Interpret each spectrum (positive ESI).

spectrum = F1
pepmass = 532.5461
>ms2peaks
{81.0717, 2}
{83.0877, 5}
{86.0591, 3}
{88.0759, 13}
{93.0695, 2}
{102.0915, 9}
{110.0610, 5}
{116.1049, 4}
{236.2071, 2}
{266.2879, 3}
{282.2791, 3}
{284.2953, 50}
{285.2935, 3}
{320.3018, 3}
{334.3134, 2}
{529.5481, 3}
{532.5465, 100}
Best ion formula, uncertain: C36H70NO+. Confidence 0.59. Observed at 8.0 min.
Peak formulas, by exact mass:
- 532.5465: C36H70NO+ precursor
- 334.3134: C22H40NO+
- 284.2953: C18H38NO+
- 282.2791: C18H36NO+
- 110.0610: C6H8NO+
- 102.0915: C5H12NO+
- 93.0695: C7H9+
- 88.0759: C4H10NO+
- 86.0591: C4H8NO+
Candidates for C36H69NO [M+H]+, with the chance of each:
- N-[(9Z,12Z)-octadeca-9,12-dienyl]octadecanamide, CCCCCC=CCC=CCCCCCCCCNC(=O)CCCCCCCCCCCCCCCCC: 38%
- N-[(E)-octadec-9-enyl]octadec-9-enamide, CCCCCCCCC=CCCCCCCCCNC(=O)CCCCCCCC=CCCCCCCCC: 4%
- none of these: 58%

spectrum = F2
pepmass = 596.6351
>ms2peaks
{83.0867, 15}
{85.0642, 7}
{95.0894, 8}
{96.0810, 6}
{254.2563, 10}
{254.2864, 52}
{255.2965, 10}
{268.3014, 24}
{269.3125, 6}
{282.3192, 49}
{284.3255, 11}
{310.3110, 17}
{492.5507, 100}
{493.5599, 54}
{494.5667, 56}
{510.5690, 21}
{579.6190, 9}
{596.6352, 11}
Best ion formula, uncertain: C39H82NO2+. Confidence 0.57. Observed at 8.1 min.
Peak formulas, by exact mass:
- 596.6352: C39H82NO2+ precursor
- 494.5667: C34H72N+
- 492.5507: C34H70N+
- 310.3110: C20H40NO+
- 268.3014: C18H38N+
- 254.2864: C17H36N+
- 85.0642: C5H9O+
- 83.0867: C6H11+

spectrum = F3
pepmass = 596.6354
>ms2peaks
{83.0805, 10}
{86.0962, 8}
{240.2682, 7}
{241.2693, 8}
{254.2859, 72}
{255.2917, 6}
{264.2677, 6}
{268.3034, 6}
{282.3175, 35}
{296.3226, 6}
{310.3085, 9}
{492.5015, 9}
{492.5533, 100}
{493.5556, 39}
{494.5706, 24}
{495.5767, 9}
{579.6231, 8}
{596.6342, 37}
Ranked ion formulas (unconfirmed): C39H82NO2+ 0.89. The first would be C39H81NO2 as [M+H]+. Under C39H82NO2+: assigned ions: 494.5706 C34H72N+, 492.5533 C34H70N+, 310.3085 C20H40NO+, 282.3175 C19H40N+, 264.2677 C18H34N+, 254.2859 C17H36N+, 240.2682 C16H34N+, 86.0962 C5H12N+. Observed at 8.1 min.

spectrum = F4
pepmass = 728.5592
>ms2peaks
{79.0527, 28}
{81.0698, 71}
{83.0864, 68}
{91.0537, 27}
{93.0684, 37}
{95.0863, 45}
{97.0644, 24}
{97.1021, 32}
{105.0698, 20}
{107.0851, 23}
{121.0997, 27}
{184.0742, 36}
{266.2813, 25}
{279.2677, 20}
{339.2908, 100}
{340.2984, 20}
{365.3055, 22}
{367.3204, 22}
Probably PE O-36:3, C41H78NO7P, as [M+H]+. Confidence 0.75. Observed at 8.2 min.
Peak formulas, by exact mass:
- 367.3204: C23H43O3+
- 365.3055: C23H41O3+
- 339.2908: C21H39O3+
- 279.2677: C19H35O+
- 107.0851: C8H11+
- 105.0698: C8H9+
- 97.1021: C7H13+
- 97.0644: C6H9O+
- 95.0863: C7H11+
- 91.0537: C7H7+
- 83.0864: C6H11+
- 81.0698: C6H9+

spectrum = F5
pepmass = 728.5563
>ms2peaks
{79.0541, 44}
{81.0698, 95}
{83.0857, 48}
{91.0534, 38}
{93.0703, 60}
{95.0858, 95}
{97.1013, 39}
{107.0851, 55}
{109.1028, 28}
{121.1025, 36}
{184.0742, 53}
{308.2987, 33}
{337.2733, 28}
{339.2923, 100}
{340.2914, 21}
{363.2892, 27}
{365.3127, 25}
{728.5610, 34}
Best ion formula, uncertain: C41H79NO7P+. Class: Glycerophospholipids. Confidence 0.69. Observed at 8.2 min.
Peak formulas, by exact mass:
- 728.5610: C41H79NO7P+ precursor
- 363.2892: C23H39O3+
- 339.2923: C21H39O3+
- 337.2733: C21H37O3+
- 121.1025: C9H13+
- 109.1028: C8H13+
- 107.0851: C8H11+
- 97.1013: C7H13+
- 95.0858: C7H11+
- 93.0703: C7H9+
- 91.0534: C7H7+
- 83.0857: C6H11+
- 81.0698: C6H9+
- 79.0541: C6H7+

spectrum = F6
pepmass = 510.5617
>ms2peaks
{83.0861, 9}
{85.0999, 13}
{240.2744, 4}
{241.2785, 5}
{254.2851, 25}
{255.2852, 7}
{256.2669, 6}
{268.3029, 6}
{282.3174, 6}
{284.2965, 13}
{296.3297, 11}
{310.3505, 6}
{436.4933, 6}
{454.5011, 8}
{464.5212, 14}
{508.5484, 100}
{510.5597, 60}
Best ion formula, uncertain: C34H72NO+. Observed at 8.3 min.

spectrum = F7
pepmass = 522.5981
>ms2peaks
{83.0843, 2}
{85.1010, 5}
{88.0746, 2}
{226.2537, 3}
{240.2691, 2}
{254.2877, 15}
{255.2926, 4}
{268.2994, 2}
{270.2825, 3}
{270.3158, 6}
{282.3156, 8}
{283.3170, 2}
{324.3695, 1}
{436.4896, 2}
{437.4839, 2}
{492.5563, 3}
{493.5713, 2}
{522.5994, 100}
Best ion formula, uncertain: C36H76N+. Class: Organonitrogen compounds. Confidence 0.84. Observed at 8.3 min.
Peak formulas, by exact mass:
- 493.5713: C35H73+ loss of CH3N
- 492.5563: C34H70N+ loss of C2H6
- 436.4896: C30H62N+ loss of C6H14
- 282.3156: C19H40N+
- 270.3158: C18H40N+
- 268.2994: C18H38N+
- 240.2691: C16H34N+
- 226.2537: C15H32N+
- 85.1010: C6H13+
- 83.0843: C6H11+

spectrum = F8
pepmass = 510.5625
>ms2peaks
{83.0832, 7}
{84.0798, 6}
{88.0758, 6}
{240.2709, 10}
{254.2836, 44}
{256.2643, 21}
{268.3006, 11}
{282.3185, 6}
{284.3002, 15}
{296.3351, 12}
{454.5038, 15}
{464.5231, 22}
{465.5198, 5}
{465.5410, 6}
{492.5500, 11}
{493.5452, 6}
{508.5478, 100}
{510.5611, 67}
The ion is C34H72NO+. This scan alone may not settle the call. Confidence 0.95. Observed at 8.3 min.
Peak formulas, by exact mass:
- 510.5611: C34H72NO+ precursor
- 492.5500: C34H70N+ loss of H2O
- 465.5410: C33H69+ loss of CH3NO
- 464.5231: C32H66N+ loss of C2H6O
- 454.5038: C30H64NO+ loss of C4H8
- 282.3185: C19H40N+
- 268.3006: C18H38N+
- 256.2643: C16H34NO+
- 254.2836: C17H36N+
- 240.2709: C16H34N+
- 88.0758: C4H10NO+
- 84.0798: C5H10N+
Candidates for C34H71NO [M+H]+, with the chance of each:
- CCCCCCCCCCCCCCCCCC[NH+]([O-])CCCCCCCCCCCCCCCC (in silico): 13%
- N-ethyl-N-hexadecylhexadecan-1-amine oxide, CCCCCCCCCCCCCCCC[N+]([O-])(CC)CCCCCCCCCCCCCCCC: 3%
- none of these: 84%

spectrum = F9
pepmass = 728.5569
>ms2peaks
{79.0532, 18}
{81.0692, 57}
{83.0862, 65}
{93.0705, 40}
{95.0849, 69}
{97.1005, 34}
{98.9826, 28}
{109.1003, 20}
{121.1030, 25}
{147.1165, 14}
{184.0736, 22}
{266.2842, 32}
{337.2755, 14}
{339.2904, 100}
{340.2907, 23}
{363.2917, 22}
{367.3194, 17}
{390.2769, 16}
C41H79NO7P+; most likely C41H78NO7P as [M+H]+. No structure assigned. Class: Glycerophospholipids. Confidence 0.91. Observed at 8.3 min.
Peak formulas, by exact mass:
- 367.3194: C23H43O3+
- 363.2917: C23H39O3+
- 339.2904: C21H39O3+
- 337.2755: C21H37O3+
- 266.2842: C18H36N+
- 147.1165: C11H15+
- 121.1030: C9H13+
- 109.1003: C8H13+
- 97.1005: C7H13+
- 95.0849: C7H11+
- 93.0705: C7H9+
- 83.0862: C6H11+
- 81.0692: C6H9+
- 79.0532: C6H7+

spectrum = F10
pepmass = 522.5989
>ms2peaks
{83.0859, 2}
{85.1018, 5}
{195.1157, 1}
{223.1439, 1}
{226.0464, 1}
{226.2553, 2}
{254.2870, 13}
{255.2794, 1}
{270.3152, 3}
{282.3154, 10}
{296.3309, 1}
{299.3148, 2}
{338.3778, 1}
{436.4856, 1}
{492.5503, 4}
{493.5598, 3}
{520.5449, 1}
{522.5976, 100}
Best ion formula, uncertain: C36H76N+. Class: Organonitrogen compounds. Confidence 0.72. Observed at 8.3 min.
Peak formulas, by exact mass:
- 522.5976: C36H76N+ precursor
- 492.5503: C34H70N+ loss of C2H6
- 436.4856: C30H62N+ loss of C6H14
- 338.3778: C23H48N+
- 296.3309: C20H42N+
- 282.3154: C19H40N+
- 270.3152: C18H40N+
- 254.2870: C17H36N+
- 226.2553: C15H32N+
- 85.1018: C6H13+
- 83.0859: C6H11+

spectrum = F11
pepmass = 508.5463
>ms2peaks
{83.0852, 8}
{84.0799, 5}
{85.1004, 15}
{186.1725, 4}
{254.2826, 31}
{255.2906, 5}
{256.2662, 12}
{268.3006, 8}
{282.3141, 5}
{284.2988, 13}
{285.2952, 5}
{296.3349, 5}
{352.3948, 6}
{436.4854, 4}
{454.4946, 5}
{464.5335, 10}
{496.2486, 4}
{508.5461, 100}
Best ion formula, uncertain: C34H70NO+. This scan alone may not settle the call. Observed at 8.3 min.

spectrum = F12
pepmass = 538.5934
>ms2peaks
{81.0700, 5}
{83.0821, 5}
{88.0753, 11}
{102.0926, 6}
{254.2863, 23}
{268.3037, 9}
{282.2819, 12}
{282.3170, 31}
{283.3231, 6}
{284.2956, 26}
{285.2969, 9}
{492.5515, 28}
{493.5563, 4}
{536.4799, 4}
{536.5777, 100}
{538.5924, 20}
Best ion formula, uncertain: C36H76NO+. Confidence 0.59. Observed at 8.3 min.
Peak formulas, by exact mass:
- 538.5924: C36H76NO+ precursor
- 492.5515: C34H70N+ loss of C2H6O
- 284.2956: C18H38NO+
- 282.3170: C19H40N+
- 254.2863: C17H36N+
- 102.0926: C5H12NO+
- 88.0753: C4H10NO+
- 81.0700: C6H9+

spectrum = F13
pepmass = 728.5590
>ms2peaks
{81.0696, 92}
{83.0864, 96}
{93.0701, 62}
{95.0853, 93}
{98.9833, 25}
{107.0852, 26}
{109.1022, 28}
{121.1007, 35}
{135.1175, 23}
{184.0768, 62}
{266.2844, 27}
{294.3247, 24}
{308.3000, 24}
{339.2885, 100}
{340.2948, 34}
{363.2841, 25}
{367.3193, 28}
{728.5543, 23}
C41H79NO7P+; most likely C41H78NO7P as [M+H]+. No structure assigned. Class: Glycerophospholipids. Confidence 0.74. Observed at 8.3 min.
Peak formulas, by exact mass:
- 728.5543: C41H79NO7P+ precursor
- 367.3193: C23H43O3+
- 339.2885: C21H39O3+
- 266.2844: C18H36N+
- 135.1175: C10H15+
- 121.1007: C9H13+
- 109.1022: C8H13+
- 107.0852: C8H11+
- 98.9833: H4O4P+
- 95.0853: C7H11+
- 93.0701: C7H9+
- 83.0864: C6H11+
- 81.0696: C6H9+

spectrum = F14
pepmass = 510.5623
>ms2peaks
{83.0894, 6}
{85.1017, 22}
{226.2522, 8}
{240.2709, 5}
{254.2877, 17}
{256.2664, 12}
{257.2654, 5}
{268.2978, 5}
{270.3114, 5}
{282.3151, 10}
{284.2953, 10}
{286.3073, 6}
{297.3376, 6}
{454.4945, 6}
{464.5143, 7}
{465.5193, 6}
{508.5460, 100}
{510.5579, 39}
The ion is C34H72NO+. Observed at 8.4 min.

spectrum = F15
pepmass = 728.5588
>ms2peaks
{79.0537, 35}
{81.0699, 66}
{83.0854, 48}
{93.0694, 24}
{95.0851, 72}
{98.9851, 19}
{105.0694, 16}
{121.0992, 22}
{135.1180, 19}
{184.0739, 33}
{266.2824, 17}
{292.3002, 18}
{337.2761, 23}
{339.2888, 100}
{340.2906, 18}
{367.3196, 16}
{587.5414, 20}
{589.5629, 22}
Best ion formula, uncertain: C41H79NO7P+. Class: Glycerophospholipids. Confidence 0.81. Observed at 8.4 min.
Peak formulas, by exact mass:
- 587.5414: C39H71O3+
- 367.3196: C23H43O3+
- 339.2888: C21H39O3+
- 337.2761: C21H37O3+
- 292.3002: C20H38N+
- 135.1180: C10H15+
- 105.0694: C8H9+
- 98.9851: H4O4P+
- 95.0851: C7H11+
- 93.0694: C7H9+
- 83.0854: C6H11+
- 81.0699: C6H9+
- 79.0537: C6H7+

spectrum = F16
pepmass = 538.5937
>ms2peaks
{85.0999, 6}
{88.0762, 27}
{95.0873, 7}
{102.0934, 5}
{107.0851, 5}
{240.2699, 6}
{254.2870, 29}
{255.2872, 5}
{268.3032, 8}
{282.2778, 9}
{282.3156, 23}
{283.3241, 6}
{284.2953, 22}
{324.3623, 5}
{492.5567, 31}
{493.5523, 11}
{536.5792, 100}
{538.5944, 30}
By mass alone: 95.0873 C7H11+, 88.0762 C4H10NO+. Observed at 8.4 min.

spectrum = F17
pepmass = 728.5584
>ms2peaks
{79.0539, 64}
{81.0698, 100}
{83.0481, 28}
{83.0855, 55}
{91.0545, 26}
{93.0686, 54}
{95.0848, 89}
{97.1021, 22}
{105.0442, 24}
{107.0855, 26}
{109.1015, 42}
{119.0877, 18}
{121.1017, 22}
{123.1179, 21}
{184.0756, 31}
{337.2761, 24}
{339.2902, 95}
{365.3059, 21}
C41H79NO7P+; most likely C41H78NO7P as [M+H]+. No structure assigned. Class: Glycerophospholipids. Confidence 0.75. Observed at 8.4 min.
Peak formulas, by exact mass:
- 365.3059: C23H41O3+
- 339.2902: C21H39O3+
- 337.2761: C21H37O3+
- 123.1179: C9H15+
- 121.1017: C9H13+
- 109.1015: C8H13+
- 107.0855: C8H11+
- 97.1021: C7H13+
- 95.0848: C7H11+
- 91.0545: C7H7+
- 83.0855: C6H11+
- 83.0481: C5H7O+
- 81.0698: C6H9+
- 79.0539: C6H7+

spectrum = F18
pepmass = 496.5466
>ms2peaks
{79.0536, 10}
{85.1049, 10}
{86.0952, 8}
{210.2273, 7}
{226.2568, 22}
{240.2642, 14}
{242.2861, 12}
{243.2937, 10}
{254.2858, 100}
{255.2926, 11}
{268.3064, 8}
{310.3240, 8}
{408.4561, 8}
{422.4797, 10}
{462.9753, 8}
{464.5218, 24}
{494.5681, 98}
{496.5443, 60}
Best ion formula, uncertain: C33H70NO+. Observed at 8.4 min.

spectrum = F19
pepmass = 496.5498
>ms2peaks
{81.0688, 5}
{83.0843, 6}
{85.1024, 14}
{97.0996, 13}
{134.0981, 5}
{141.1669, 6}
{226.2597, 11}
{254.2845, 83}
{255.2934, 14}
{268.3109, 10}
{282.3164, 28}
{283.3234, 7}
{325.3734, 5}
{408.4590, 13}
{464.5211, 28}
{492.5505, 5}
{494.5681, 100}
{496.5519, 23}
By mass alone: 85.1024 C6H13+, 83.0843 C6H11+. Observed at 8.4 min.

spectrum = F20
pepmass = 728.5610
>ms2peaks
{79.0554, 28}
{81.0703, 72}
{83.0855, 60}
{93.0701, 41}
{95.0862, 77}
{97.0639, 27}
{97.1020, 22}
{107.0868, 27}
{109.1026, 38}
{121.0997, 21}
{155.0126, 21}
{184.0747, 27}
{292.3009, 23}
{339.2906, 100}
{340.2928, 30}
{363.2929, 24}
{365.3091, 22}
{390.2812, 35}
Best ion formula, uncertain: C41H79NO7P+. Class: Glycerophospholipids. Confidence 0.83. Observed at 8.5 min.
Peak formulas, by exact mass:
- 339.2906: C21H39O3+
- 292.3009: C20H38N+
- 109.1026: C8H13+
- 107.0868: C8H11+
- 97.1020: C7H13+
- 97.0639: C6H9O+
- 95.0862: C7H11+
- 93.0701: C7H9+
- 83.0855: C6H11+
- 81.0703: C6H9+
- 79.0554: C6H7+

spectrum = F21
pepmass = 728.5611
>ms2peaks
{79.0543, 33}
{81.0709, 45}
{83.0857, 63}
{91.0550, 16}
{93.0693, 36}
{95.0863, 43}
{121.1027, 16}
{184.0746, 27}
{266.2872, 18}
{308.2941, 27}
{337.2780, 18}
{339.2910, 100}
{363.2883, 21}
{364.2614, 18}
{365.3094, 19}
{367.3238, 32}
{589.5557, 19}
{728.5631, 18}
C41H79NO7P+; most likely C41H78NO7P as [M+H]+. No structure assigned. Class: Glycerophospholipids. Confidence 0.98. Observed at 8.5 min.
Peak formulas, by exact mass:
- 728.5631: C41H79NO7P+ precursor
- 589.5557: C39H73O3+
- 367.3238: C23H43O3+
- 363.2883: C23H39O3+
- 339.2910: C21H39O3+
- 308.2941: C20H38NO+
- 266.2872: C18H36N+
- 121.1027: C9H13+
- 95.0863: C7H11+
- 93.0693: C7H9+
- 91.0550: C7H7+
- 83.0857: C6H11+
- 81.0709: C6H9+
- 79.0543: C6H7+

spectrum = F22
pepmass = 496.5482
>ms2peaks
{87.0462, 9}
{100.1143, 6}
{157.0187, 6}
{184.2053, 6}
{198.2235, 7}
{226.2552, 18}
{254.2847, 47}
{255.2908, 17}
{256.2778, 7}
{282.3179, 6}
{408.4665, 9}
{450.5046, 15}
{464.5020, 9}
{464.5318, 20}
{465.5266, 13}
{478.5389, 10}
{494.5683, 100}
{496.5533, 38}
Neutral losses: H2O to 478.5389, C2H6O to 450.5046. Observed at 8.5 min.

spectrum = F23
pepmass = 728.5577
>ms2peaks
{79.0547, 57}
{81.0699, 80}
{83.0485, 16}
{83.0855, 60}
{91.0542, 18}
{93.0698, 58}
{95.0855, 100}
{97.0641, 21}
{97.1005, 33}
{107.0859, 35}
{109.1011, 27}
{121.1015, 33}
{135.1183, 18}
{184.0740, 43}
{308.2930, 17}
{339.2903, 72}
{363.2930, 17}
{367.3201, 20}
C41H79NO7P+; most likely C41H78NO7P as [M+H]+. No structure assigned. Class: Glycerophospholipids. Confidence 0.91. Observed at 8.6 min.
Peak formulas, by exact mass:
- 367.3201: C23H43O3+
- 339.2903: C21H39O3+
- 308.2930: C20H38NO+
- 135.1183: C10H15+
- 121.1015: C9H13+
- 109.1011: C8H13+
- 107.0859: C8H11+
- 97.1005: C7H13+
- 97.0641: C6H9O+
- 95.0855: C7H11+
- 93.0698: C7H9+
- 91.0542: C7H7+
- 83.0855: C6H11+
- 83.0485: C5H7O+
- 81.0699: C6H9+
- 79.0547: C6H7+

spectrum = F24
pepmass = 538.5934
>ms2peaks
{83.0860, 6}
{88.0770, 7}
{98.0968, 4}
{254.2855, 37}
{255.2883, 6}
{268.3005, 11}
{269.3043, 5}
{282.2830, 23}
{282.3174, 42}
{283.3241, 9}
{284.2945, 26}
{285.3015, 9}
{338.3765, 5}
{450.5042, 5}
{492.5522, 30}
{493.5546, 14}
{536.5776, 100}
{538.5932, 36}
Best ion formula, uncertain: C36H76NO+. Confidence 0.59. Observed at 8.6 min.
Peak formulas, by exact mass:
- 538.5932: C36H76NO+ precursor
- 492.5522: C34H70N+ loss of C2H6O
- 450.5042: C31H64N+ loss of C5H12O
- 338.3765: C23H48N+
- 284.2945: C18H38NO+
- 282.3174: C19H40N+
- 268.3005: C18H38N+
- 254.2855: C17H36N+
- 98.0968: C6H12N+
- 88.0770: C4H10NO+
- 83.0860: C6H11+

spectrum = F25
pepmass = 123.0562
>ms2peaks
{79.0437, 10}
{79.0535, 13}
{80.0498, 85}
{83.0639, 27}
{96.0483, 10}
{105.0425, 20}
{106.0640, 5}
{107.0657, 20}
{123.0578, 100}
Neutral losses: HNCO to 80.0498. By mass alone: 80.0498 C5H6N+. Observed at 8.6 min.

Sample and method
The study covers: Mus musculus, Trypanosoma cruzi
MS platform: maXis
Study: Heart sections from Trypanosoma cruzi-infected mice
